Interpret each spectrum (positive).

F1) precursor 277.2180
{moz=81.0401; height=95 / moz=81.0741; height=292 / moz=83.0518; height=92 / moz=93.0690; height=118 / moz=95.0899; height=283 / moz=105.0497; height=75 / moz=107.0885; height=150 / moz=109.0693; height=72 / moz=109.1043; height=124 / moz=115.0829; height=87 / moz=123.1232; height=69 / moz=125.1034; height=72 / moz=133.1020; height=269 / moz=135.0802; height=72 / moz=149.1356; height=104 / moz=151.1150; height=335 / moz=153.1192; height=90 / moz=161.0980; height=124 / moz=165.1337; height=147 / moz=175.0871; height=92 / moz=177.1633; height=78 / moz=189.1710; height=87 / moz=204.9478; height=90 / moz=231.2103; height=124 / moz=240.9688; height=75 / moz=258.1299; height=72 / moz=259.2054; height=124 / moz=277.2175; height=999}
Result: Best ion formula, uncertain: C18H29O2+. Retention 6.0 min.

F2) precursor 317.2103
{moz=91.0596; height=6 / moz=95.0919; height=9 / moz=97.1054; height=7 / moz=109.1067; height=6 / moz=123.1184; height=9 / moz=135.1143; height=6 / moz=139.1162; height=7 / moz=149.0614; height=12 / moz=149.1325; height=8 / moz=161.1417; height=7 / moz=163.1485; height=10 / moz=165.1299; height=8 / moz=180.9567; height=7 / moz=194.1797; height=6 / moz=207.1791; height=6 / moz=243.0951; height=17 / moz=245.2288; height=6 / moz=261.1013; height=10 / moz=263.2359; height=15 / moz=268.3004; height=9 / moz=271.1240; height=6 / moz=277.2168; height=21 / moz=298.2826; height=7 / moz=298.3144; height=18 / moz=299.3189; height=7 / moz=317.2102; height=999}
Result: Best ion formula, uncertain: C20H29O3+. A better scan would help confirm this. Retention 6.0 min.

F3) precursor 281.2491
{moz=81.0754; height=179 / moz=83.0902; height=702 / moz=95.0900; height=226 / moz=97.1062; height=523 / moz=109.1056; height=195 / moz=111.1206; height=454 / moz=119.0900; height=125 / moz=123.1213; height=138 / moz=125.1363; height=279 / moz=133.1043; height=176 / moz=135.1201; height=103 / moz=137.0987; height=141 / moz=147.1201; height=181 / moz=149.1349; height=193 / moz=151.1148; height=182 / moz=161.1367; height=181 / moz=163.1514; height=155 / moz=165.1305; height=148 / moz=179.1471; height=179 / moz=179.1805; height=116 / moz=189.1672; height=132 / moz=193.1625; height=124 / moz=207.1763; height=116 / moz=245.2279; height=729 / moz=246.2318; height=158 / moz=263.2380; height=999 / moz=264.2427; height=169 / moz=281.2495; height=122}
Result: The ion is C18H33O2+. A better scan would help confirm this. Some main peaks are unassigned, so the spectrum may be mixed. Retention 6.0 min.

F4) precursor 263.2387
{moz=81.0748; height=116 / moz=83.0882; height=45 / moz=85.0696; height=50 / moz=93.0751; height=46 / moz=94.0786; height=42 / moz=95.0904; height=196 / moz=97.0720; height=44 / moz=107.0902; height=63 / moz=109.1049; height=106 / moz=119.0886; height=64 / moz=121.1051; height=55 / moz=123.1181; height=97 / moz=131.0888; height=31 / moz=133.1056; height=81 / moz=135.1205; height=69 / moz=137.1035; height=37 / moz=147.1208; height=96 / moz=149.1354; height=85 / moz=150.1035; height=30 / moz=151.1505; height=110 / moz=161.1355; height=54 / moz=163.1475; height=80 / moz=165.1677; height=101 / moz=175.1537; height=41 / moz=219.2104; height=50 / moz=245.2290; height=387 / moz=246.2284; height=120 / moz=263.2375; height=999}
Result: The ion is C18H31O+. A better scan would help confirm this. Retention 6.0 min.

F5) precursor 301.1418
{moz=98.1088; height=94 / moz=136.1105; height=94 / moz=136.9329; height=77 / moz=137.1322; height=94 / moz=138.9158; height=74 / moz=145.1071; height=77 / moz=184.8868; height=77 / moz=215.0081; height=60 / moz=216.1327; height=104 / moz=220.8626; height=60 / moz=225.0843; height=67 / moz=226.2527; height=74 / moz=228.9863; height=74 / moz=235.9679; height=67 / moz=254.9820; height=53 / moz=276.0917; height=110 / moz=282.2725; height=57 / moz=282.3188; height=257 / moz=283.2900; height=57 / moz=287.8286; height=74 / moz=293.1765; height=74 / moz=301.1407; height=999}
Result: Best ion formula, uncertain: C16H22NaO4+. A better scan would help confirm this. Retention 6.1 min.

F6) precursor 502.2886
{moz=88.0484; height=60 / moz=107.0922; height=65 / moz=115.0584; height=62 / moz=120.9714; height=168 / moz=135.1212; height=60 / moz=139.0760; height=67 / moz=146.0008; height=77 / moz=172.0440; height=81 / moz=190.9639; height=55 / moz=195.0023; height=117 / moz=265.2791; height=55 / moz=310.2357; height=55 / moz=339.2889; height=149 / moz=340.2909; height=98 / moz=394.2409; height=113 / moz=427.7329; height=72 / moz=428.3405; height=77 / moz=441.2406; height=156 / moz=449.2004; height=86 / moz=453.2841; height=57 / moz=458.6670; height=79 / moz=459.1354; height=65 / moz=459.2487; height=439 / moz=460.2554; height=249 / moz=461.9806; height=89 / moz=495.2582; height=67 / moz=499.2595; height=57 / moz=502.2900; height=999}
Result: A weak lead: LPE 18:1, C23H46NO7P, [M+Na]+. Confidence 0.58. Retention 6.0 min.
Peak formulas, by exact mass: 502.2900 C23H46NNaO7P+ precursor; 459.2487 C21H41NaO7P+ (C2H5N lost); 441.2406 C21H39NaO6P+ (C2H7NO lost); 195.0023 C3H9NaO6P+; 146.0008 C4H5NO3P+; 139.0760 C8H11O2+

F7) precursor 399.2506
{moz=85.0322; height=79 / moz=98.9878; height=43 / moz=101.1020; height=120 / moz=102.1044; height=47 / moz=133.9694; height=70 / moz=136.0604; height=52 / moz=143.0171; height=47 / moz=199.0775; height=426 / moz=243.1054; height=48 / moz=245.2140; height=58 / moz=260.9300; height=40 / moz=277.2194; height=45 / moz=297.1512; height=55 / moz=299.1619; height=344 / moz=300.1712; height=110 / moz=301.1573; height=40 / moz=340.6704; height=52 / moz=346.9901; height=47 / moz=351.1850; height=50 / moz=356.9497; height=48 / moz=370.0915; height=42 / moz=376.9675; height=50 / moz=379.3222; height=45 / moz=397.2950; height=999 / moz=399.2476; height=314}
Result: Best ion formula, uncertain: C18H40O7P+. Some main peaks are unassigned, so the spectrum may be mixed. Retention 5.9 min.

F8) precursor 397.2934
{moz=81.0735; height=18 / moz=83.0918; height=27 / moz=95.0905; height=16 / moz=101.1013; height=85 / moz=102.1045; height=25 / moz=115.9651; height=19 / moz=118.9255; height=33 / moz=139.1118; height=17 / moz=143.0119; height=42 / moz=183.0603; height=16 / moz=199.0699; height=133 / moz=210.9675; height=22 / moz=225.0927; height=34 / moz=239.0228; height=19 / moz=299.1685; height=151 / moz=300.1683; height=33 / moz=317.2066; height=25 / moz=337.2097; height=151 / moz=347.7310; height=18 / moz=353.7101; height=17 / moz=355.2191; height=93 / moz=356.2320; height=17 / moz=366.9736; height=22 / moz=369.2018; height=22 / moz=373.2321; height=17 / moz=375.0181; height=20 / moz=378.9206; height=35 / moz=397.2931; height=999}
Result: The ion is C21H42NaO5+. This ion alone may not settle the call. Retention 6.0 min.

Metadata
Organism or sample type: Homo sapiens
MS platform: impact
Run details: method: C18 reverse phase, ESI positive, Maxis Impact HD; time: day 18; extract: ethanol-water (9:1); clinical group: healthy; material: feces
Data set: Malawi Legume Study
